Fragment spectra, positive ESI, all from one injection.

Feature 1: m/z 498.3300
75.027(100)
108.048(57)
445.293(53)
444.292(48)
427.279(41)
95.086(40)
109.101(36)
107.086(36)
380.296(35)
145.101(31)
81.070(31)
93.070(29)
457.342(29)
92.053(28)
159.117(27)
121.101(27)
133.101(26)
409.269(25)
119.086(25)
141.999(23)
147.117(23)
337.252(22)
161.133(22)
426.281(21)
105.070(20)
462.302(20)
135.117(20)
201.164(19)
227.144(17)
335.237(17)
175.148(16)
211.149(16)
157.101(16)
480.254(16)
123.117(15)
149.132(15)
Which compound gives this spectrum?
By mass alone: 161.133 C12H17+, 159.117 C12H15+, 157.101 C12H13+, 149.132 C11H17+, 147.117 C11H15+, 145.101 C11H13+, 135.117 C10H15+, 133.101 C10H13+, 123.117 C9H15+, 121.101 C9H13+, 119.086 C9H11+, 109.101 C8H13+, 107.086 C8H11+, 105.070 C8H9+, 95.086 C7H11+, 93.070 C7H9+, 81.070 C6H9+. RT 3.8 min.

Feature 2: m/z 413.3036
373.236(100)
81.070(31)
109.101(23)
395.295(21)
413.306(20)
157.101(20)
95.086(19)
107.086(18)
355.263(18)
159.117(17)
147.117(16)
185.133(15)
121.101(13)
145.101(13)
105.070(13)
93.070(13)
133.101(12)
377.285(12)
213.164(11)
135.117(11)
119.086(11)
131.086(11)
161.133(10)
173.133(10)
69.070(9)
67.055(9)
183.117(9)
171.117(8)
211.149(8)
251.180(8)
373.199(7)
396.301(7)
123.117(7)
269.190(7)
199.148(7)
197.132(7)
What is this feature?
Tentative composition C27H41O3+. Estimated probability 0.66. RT 3.8 min.
Peak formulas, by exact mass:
413.306 C27H41O3+ (precursor)
395.295 C27H39O2+
377.285 C27H37O+
355.263 C24H35O2+
269.190 C19H25O+
251.180 C19H23+
213.164 C16H21+
211.149 C16H19+
199.148 C15H19+
197.132 C15H17+
185.133 C14H17+
183.117 C14H15+
173.133 C13H17+
171.117 C13H15+
161.133 C12H17+
159.117 C12H15+
157.101 C12H13+
147.117 C11H15+
145.101 C11H13+
135.117 C10H15+
133.101 C10H13+
131.086 C10H11+
123.117 C9H15+
121.101 C9H13+
119.086 C9H11+
109.101 C8H13+
107.086 C8H11+
105.070 C8H9+
95.086 C7H11+
93.070 C7H9+
81.070 C6H9+
69.070 C5H9+
67.055 C5H7+

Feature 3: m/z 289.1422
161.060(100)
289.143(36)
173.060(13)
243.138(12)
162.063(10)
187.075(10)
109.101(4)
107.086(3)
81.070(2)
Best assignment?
Ion C17H21O4+, likely [M+H]+ of C17H20O4; structure open. Estimated probability 0.73. RT 3.8 min.
Chance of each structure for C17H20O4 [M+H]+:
CC1(C(=O)O)CCCC2(C)c3ccc(O)cc3C(=O)CC12: 0.18
other: 0.82
Peak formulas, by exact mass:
289.143 C17H21O4+ (precursor)
243.138 C16H19O2+
187.075 C12H11O2+
173.060 C11H9O2+
161.060 C10H9O2+

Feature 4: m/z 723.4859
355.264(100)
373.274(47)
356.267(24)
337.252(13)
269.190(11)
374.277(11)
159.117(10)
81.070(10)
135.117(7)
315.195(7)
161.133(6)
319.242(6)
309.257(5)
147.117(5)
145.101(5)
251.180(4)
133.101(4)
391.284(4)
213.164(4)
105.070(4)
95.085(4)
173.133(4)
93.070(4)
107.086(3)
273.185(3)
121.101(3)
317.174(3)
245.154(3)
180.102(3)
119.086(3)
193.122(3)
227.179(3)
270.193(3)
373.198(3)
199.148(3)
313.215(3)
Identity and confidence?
By mass alone: 161.133 C12H17+, 159.117 C12H15+, 147.117 C11H15+, 135.117 C10H15+, 81.070 C6H9+. RT 3.8 min.

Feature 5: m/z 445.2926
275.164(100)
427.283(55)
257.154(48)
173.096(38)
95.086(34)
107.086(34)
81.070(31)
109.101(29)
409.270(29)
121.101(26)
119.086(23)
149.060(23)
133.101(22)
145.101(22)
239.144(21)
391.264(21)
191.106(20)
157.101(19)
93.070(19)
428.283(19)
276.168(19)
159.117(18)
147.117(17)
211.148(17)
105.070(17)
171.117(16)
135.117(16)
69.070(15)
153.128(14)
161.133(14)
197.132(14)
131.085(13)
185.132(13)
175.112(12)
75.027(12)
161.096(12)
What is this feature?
Tentative composition C27H41O5+. This ion alone may not settle the call. Estimated probability 0.82. RT 3.8 min.
Peak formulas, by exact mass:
427.283 C27H39O4+
391.264 C27H35O2+
275.164 C17H23O3+
257.154 C17H21O2+
239.144 C17H19O+
211.148 C16H19+
197.132 C15H17+
191.106 C12H15O2+
185.132 C14H17+
175.112 C12H15O+
173.096 C12H13O+
171.117 C13H15+
161.133 C12H17+
161.096 C11H13O+
159.117 C12H15+
157.101 C12H13+
153.128 C10H17O+
149.060 C9H9O2+
147.117 C11H15+
145.101 C11H13+
135.117 C10H15+
133.101 C10H13+
131.085 C10H11+
121.101 C9H13+
119.086 C9H11+
109.101 C8H13+
107.086 C8H11+
105.070 C8H9+
95.086 C7H11+
93.070 C7H9+
81.070 C6H9+
69.070 C5H9+

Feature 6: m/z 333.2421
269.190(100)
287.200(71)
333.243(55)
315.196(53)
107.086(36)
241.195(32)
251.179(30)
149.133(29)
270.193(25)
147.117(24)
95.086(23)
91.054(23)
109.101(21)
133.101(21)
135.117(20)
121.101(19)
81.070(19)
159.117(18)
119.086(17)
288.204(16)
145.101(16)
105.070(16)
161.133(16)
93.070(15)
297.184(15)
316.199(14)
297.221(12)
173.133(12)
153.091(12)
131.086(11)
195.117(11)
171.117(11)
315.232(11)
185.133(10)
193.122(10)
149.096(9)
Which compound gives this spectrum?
Ion C21H33O3+, likely [M+H]+ of C21H32O3; structure open. Class: Steroids and steroid derivatives. Estimated probability 0.71. RT 3.8 min.
Chance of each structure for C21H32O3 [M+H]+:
Alfaxalone, CC(=O)C1CCC2C3CCC4CC(O)CCC4(C)C3C(=O)CC12C: 0.14
5beta-dihydrodeoxycorticosterone, CC12CCC(=O)CC1CCC1C2CCC2(C)C(C(=O)CO)CCC12: 0.10
CC(O)C1CCC2C3C(=O)C=C4CC(O)CCC4(C)C3CCC12C: 0.07
oxymetholone, CC12CC(=CO)C(=O)CC1CCC1C2CCC2(C)C1CCC2(C)O: 0.05
other: 0.64
Peak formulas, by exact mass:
333.243 C21H33O3+ (precursor)
315.232 C21H31O2+
297.221 C21H29O+
287.200 C19H27O2+
269.190 C19H25O+
251.179 C19H23+
241.195 C18H25+
193.122 C12H17O2+
185.133 C14H17+
173.133 C13H17+
171.117 C13H15+
161.133 C12H17+
159.117 C12H15+
153.091 C9H13O2+
149.133 C11H17+
149.096 C10H13O+
147.117 C11H15+
145.101 C11H13+
135.117 C10H15+
133.101 C10H13+
131.086 C10H11+
121.101 C9H13+
119.086 C9H11+
109.101 C8H13+
107.086 C8H11+
105.070 C8H9+
95.086 C7H11+
93.070 C7H9+
91.054 C7H7+
81.070 C6H9+

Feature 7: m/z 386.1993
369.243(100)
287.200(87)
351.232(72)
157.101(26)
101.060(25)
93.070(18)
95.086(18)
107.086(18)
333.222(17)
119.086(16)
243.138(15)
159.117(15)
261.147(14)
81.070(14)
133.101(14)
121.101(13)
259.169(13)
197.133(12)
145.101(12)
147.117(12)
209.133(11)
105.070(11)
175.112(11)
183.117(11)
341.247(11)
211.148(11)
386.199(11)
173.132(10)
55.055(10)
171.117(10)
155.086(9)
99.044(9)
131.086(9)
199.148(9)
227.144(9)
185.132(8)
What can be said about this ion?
By mass alone: 173.132 C13H17+, 171.117 C13H15+, 159.117 C12H15+, 157.101 C12H13+, 155.086 C12H11+, 147.117 C11H15+, 145.101 C11H13+, 133.101 C10H13+, 131.086 C10H11+, 121.101 C9H13+, 119.086 C9H11+, 107.086 C8H11+, 105.070 C8H9+, 95.086 C7H11+, 93.070 C7H9+, 81.070 C6H9+, 55.055 C4H7+. RT 3.8 min.

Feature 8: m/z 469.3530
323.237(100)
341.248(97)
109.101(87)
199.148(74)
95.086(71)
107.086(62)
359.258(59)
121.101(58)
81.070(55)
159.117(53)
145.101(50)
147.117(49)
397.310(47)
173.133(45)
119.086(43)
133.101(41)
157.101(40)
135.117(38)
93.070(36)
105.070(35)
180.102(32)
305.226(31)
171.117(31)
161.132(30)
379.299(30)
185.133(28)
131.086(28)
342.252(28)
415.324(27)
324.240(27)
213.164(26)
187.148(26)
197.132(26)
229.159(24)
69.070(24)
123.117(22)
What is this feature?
Ion C27H49O6+, likely [M+H]+ of C27H48O6; structure open. Class: Steroids and steroid derivatives. A better scan would help confirm this. Estimated probability 0.76. RT 3.9 min.
Peak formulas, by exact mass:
415.324 C27H43O3+
397.310 C27H41O2+
379.299 C27H39O+
229.159 C16H21O+
213.164 C16H21+
199.148 C15H19+
197.132 C15H17+
187.148 C14H19+
185.133 C14H17+
173.133 C13H17+
171.117 C13H15+
161.132 C12H17+
159.117 C12H15+
157.101 C12H13+
147.117 C11H15+
145.101 C11H13+
135.117 C10H15+
133.101 C10H13+
131.086 C10H11+
123.117 C9H15+
121.101 C9H13+
119.086 C9H11+
109.101 C8H13+
107.086 C8H11+
105.070 C8H9+
95.086 C7H11+
93.070 C7H9+
81.070 C6H9+
69.070 C5H9+

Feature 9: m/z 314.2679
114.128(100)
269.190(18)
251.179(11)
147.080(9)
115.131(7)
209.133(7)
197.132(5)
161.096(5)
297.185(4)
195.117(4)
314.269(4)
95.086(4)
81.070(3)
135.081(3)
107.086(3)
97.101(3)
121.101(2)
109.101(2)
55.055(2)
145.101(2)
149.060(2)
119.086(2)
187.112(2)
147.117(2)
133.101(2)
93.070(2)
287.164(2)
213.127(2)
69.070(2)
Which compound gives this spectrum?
Tentative composition C18H36NO3+. Estimated probability 0.53. RT 3.9 min.
Peak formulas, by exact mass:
314.269 C18H36NO3+ (precursor)
161.096 C11H13O+
147.080 C10H11O+
114.128 C7H16N+

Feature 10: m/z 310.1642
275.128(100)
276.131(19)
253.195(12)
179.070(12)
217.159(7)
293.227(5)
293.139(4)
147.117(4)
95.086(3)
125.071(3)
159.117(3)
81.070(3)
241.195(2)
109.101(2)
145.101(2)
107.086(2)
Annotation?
Tentative composition C16H24NO5+. Estimated probability 0.60. RT 3.9 min.
Peak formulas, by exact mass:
293.139 C16H21O5+
275.128 C16H19O4+
217.159 C15H21O+
179.070 C10H11O3+

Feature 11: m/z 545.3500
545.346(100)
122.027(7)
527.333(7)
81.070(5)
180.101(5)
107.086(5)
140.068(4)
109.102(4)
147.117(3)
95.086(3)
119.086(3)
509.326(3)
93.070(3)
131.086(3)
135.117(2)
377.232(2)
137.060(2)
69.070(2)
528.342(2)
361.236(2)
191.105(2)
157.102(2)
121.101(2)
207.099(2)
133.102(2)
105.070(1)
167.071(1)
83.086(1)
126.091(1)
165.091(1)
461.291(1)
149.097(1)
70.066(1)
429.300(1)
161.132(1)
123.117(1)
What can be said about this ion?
By mass alone: 161.132 C12H17+, 157.102 C12H13+, 149.097 C10H13O+, 147.117 C11H15+, 135.117 C10H15+, 133.102 C10H13+, 131.086 C10H11+, 123.117 C9H15+, 121.101 C9H13+, 119.086 C9H11+, 109.102 C8H13+, 107.086 C8H11+, 105.070 C8H9+, 95.086 C7H11+, 93.070 C7H9+, 83.086 C6H11+, 81.070 C6H9+, 70.066 C4H8N+, 69.070 C5H9+. RT 3.9 min.

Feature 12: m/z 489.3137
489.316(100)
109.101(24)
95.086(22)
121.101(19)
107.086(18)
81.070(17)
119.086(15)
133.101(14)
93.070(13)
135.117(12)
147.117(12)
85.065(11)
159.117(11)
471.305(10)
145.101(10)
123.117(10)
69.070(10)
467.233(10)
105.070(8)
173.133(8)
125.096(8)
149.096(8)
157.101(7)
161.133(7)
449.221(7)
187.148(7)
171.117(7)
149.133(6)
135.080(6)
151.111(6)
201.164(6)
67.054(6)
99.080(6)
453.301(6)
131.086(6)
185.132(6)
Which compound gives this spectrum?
Neutral losses: H2O to 471.305. By mass alone: 173.133 C13H17+, 171.117 C13H15+, 161.133 C12H17+, 159.117 C12H15+, 157.101 C12H13+, 149.133 C11H17+, 147.117 C11H15+, 145.101 C11H13+, 135.117 C10H15+, 133.101 C10H13+, 131.086 C10H11+, 123.117 C9H15+, 121.101 C9H13+, 119.086 C9H11+, 109.101 C8H13+, 107.086 C8H11+, 105.070 C8H9+, 95.086 C7H11+, 93.070 C7H9+, 81.070 C6H9+, 69.070 C5H9+, 67.054 C5H7+. Ranked ion formulas (unconfirmed): C28H45N2O3S+ (score 0.29, explains 96%); C29H46O4P+ (score 0.26, explains 96%); C36H41O+ (score 0.22, explains 96%). RT 3.9 min.

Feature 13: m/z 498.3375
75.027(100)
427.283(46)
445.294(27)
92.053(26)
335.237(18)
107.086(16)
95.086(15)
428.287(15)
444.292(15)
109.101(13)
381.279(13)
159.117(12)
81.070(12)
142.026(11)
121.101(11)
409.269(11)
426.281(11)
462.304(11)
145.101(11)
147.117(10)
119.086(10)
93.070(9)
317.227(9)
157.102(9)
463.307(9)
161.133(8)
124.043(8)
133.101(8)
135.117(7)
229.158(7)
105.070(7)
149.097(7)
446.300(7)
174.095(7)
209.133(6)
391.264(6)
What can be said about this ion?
By mass alone: 161.133 C12H17+, 159.117 C12H15+, 157.102 C12H13+, 147.117 C11H15+, 145.101 C11H13+, 135.117 C10H15+, 133.101 C10H13+, 121.101 C9H13+, 119.086 C9H11+, 109.101 C8H13+, 107.086 C8H11+, 105.070 C8H9+, 95.086 C7H11+, 93.070 C7H9+, 81.070 C6H9+. RT 3.9 min.

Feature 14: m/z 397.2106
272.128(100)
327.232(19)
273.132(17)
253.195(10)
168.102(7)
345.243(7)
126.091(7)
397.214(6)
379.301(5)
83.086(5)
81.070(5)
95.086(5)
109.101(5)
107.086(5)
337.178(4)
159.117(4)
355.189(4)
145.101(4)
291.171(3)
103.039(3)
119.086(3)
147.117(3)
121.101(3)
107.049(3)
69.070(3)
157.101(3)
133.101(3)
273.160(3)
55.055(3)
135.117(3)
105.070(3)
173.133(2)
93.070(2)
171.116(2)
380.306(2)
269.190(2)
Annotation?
By mass alone: 95.086 C7H11+, 83.086 C6H11+, 81.070 C6H9+. RT 3.9 min.

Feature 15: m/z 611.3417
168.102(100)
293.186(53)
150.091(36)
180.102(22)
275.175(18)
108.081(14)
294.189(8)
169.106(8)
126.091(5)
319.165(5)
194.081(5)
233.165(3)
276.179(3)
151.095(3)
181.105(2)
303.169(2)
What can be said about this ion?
Tentative composition C33H47N4O7+. Class: Tetrapyrroles and derivatives. Estimated probability 0.85. RT 3.9 min.
Peak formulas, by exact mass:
319.165 C17H23N2O4+
293.186 C16H25N2O3+
275.175 C16H23N2O2+
194.081 C10H12NO3+
180.102 C10H14NO2+
168.102 C9H14NO2+
150.091 C9H12NO+
126.091 C7H12NO+
108.081 C7H10N+

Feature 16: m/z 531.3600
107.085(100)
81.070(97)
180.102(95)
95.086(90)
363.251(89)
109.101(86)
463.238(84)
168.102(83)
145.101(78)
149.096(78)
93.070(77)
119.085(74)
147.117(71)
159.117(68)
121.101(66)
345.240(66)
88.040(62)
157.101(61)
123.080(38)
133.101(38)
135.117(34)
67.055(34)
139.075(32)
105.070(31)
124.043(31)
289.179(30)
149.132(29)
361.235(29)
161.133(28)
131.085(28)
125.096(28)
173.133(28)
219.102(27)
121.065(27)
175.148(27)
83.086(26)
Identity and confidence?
By mass alone: 173.133 C13H17+, 161.133 C12H17+, 159.117 C12H15+, 157.101 C12H13+, 149.132 C11H17+, 147.117 C11H15+, 145.101 C11H13+, 135.117 C10H15+, 133.101 C10H13+, 131.085 C10H11+, 121.101 C9H13+, 119.085 C9H11+, 109.101 C8H13+, 107.085 C8H11+, 105.070 C8H9+, 95.086 C7H11+, 93.070 C7H9+, 88.040 C3H6NO2+, 83.086 C6H11+, 81.070 C6H9+, 67.055 C5H7+. RT 3.9 min.

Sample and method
Sample origin: Rattus norvegicus
MS platform: Q Exactive
Material: feces
Title: ONR RatStudy
